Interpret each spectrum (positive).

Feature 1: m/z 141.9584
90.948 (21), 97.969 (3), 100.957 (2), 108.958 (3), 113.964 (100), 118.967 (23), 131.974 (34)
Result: Reads as inorganic or metal-containing ion. RT = 9.8 min

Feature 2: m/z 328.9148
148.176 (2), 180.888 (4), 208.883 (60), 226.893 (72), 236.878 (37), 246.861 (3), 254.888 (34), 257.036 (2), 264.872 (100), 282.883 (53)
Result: Reads as inorganic or metal-containing ion. RT = 9.8 min

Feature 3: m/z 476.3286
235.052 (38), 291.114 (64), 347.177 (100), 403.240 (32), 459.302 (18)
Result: Tentatively bis(2,4-ditert-butylphenyl) hydrogen phosphite, CC(C)(C)c1ccc(OP(O)Oc2ccc(C(C)(C)C)cc2C(C)(C)C)c(C(C)(C)C)c1 (C28H43O3P, [M+NH4]+). RT = 8.3 min.
Assigned peaks: 235.052: C12H12O3P+ | 291.114: C16H20O3P+ | 347.177: C20H28O3P+ | 403.240: C24H36O3P+ (loss of C4H11N) | 459.302: C28H44O3P+ (loss of NH3)
Ranked candidates for C28H43O3P [M+NH4]+: 0.57 bis(2,4-ditert-butylphenyl) hydrogen phosphite, CC(C)(C)c1ccc(OP(O)Oc2ccc(C(C)(C)C)cc2C(C)(C)C)c(C(C)(C)C)c1 | 0.43 other

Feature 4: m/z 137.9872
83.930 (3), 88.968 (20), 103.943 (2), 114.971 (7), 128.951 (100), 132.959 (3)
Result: Reads as inorganic or metal-containing ion. RT = 9.9 min

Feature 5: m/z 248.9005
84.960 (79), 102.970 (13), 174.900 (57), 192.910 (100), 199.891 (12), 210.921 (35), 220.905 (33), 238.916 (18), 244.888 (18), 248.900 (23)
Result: Reads as inorganic or metal-containing ion. RT = 9.8 min

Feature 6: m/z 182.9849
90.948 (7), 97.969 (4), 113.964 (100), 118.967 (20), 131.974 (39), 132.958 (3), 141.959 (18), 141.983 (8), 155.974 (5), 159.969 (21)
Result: Reads as inorganic or metal-containing ion. RT = 9.8 min

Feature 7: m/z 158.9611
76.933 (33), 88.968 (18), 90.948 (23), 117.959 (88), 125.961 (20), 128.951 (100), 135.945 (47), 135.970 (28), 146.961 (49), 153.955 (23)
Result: Reads as inorganic or metal-containing ion. RT = 9.9 min

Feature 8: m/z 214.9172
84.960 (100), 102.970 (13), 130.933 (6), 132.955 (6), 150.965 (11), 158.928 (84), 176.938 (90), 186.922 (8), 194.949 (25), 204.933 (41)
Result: Reads as inorganic or metal-containing ion. RT = 9.8 min

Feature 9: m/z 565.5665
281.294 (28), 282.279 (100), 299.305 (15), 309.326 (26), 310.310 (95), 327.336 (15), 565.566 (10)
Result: [M+H]+ of C36H72N2O2; probably N-[2-(hexadecanoylamino)ethyl]octadecanamide, CCCCCCCCCCCCCCCCCC(=O)NCCNC(=O)CCCCCCCCCCCCCCC or a near isomer. Class: Fatty Acyls. RT = 8.7 min.
Assigned peaks: 281.294: C18H37N2+ | 282.279: C18H36NO+ | 299.305: C18H39N2O+ | 309.326: C20H41N2+ | 310.310: C20H40NO+ | 327.336: C20H43N2O+ | 565.566: C36H73N2O2+ (precursor)
Ranked candidates for C36H72N2O2 [M+H]+: 0.73 N-[2-(hexadecanoylamino)ethyl]octadecanamide, CCCCCCCCCCCCCCCCCC(=O)NCCNC(=O)CCCCCCCCCCCCCCC | 0.27 other

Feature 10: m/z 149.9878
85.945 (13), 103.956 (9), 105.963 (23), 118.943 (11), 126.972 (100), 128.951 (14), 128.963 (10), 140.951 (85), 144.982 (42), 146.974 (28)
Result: Reads as inorganic or metal-containing ion. RT = 9.8 min

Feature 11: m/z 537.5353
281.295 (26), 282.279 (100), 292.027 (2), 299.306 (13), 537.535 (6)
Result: [M+H]+ of C34H68N2O2; probably N-[2-(hexadecanoylamino)ethyl]hexadecanamide, CCCCCCCCCCCCCCCC(=O)NCCNC(=O)CCCCCCCCCCCCCCC or a near isomer. Class: Fatty Acyls. RT = 9.0 min.
Assigned peaks: 281.295: C18H37N2+ | 282.279: C18H36NO+ | 299.306: C18H39N2O+ | 537.535: C34H69N2O2+ (precursor)
Ranked candidates for C34H68N2O2 [M+H]+: 0.72 N-[2-(hexadecanoylamino)ethyl]hexadecanamide, CCCCCCCCCCCCCCCC(=O)NCCNC(=O)CCCCCCCCCCCCCCC | 0.04 2-hexyl-N-[2-(2-hexyldecanoylamino)ethyl]decanamide, CCCCCCCCC(CCCCCC)C(=O)NCCNC(=O)C(CCCCCC)CCCCCCCC | 0.24 other

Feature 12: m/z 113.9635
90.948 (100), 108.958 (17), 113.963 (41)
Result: Reads as inorganic or metal-containing ion. A better scan would help confirm this. RT = 10.0 min

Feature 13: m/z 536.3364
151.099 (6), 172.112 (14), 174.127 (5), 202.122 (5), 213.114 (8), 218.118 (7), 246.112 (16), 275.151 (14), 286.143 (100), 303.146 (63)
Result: Formula candidates: C33H46NO5+ (97% of fragment height). Assuming C33H46NO5+: main product ions: 286.143 C17H20NO3+, 246.112 C14H16NO3+, 218.118 C13H16NO2+, 202.122 C13H16NO+, 174.127 C12H16N+, 172.112 C12H14N+. RT = 5.6 min

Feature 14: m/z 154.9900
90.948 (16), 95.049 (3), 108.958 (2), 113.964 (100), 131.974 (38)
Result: Reads as iron adduct ion (FeC4H7N2O+). RT = 5.2 min

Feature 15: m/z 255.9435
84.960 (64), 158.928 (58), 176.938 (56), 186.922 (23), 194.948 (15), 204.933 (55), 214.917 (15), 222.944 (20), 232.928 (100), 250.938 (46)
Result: Reads as inorganic or metal-containing ion. RT = 9.8 min

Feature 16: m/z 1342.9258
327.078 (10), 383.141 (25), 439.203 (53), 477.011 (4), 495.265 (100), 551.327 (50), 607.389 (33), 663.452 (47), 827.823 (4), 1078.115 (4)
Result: Tentatively Tris(2,4-di-tert-butylphenyl)phosphate, CC(C)(C)c1ccc(OP(=O)(Oc2ccc(C(C)(C)C)cc2C(C)(C)C)Oc2ccc(C(C)(C)C)cc2C(C)(C)C)c(C(C)(C)C)c1 (C42H63O4P, [2M+NH4]+). This ion alone may not settle the call. RT = 8.6 min.
Assigned peaks: 327.078: C18H16O4P+ | 383.141: C22H24O4P+ | 439.203: C26H32O4P+ | 495.265: C30H40O4P+

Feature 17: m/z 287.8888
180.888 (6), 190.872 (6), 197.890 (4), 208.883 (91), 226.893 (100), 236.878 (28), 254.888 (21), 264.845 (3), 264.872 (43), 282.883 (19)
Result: Reads as inorganic or metal-containing ion. RT = 9.8 min

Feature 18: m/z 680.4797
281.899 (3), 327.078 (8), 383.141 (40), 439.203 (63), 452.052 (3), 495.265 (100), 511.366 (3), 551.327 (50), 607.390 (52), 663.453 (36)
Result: [M+NH4]+ of C42H63O4P, probably Tris(2,4-di-tert-butylphenyl)phosphate, CC(C)(C)c1ccc(OP(=O)(Oc2ccc(C(C)(C)C)cc2C(C)(C)C)Oc2ccc(C(C)(C)C)cc2C(C)(C)C)c(C(C)(C)C)c1. Class: Organic phosphoric acids and derivatives. RT = 8.6 min.
Assigned peaks: 327.078: C18H16O4P+ | 383.141: C22H24O4P+ | 439.203: C26H32O4P+ | 495.265: C30H40O4P+ | 551.327: C34H48O4P+ | 607.390: C38H56O4P+ (loss of C4H11N) | 663.453: C42H64O4P+ (loss of NH3)
Ranked candidates for C42H63O4P [M+NH4]+: 0.84 Tris(2,4-di-tert-butylphenyl)phosphate, CC(C)(C)c1ccc(OP(=O)(Oc2ccc(C(C)(C)C)cc2C(C)(C)C)Oc2ccc(C(C)(C)C)cc2C(C)(C)C)c(C(C)(C)C)c1 | 0.16 other

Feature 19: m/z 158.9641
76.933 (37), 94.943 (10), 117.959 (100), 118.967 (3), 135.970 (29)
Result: Reads as inorganic or metal-containing ion. RT = 9.7 min

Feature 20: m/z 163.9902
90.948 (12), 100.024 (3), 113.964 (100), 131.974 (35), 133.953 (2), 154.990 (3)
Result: Reads as inorganic or metal-containing ion. RT = 9.8 min

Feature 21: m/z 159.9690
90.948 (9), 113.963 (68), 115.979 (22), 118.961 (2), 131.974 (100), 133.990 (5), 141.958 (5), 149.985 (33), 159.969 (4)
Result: Reads as inorganic or metal-containing ion. RT = 9.8 min

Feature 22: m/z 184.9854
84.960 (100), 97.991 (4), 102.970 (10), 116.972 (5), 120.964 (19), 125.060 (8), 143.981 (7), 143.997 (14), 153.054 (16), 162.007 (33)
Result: Reads as inorganic or metal-containing ion. A better scan would help confirm this. RT = 9.8 min

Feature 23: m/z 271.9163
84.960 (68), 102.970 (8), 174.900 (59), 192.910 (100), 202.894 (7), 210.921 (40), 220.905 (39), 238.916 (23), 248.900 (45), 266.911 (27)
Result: Reads as inorganic or metal-containing ion. RT = 9.8 min

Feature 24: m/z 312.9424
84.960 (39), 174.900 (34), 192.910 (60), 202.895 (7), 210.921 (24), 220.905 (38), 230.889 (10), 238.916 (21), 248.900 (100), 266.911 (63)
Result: Reads as inorganic or metal-containing ion. RT = 9.8 min

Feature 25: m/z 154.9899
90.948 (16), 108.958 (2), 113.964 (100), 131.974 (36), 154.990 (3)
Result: Reads as inorganic or metal-containing ion. RT = 9.8 min

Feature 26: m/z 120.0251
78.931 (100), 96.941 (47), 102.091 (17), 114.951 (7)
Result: Reads as inorganic or metal-containing ion. RT = 9.8 min

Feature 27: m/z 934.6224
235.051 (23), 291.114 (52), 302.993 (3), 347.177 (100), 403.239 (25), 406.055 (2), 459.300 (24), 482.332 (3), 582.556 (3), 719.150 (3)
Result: Tentatively bis(2,4-ditert-butylphenyl) hydrogen phosphite, CC(C)(C)c1ccc(OP(O)Oc2ccc(C(C)(C)C)cc2C(C)(C)C)c(C(C)(C)C)c1 (C28H43O3P, [2M+NH4]+). Class: Benzene and substituted derivatives. This ion alone may not settle the call. RT = 8.4 min.
Assigned peaks: 235.051: C12H12O3P+ | 291.114: C16H20O3P+ | 347.177: C20H28O3P+ | 403.239: C24H36O3P+

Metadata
MS platform: Q Exactive
Run type: blank
Dataset: Homechem LCMS data
Repository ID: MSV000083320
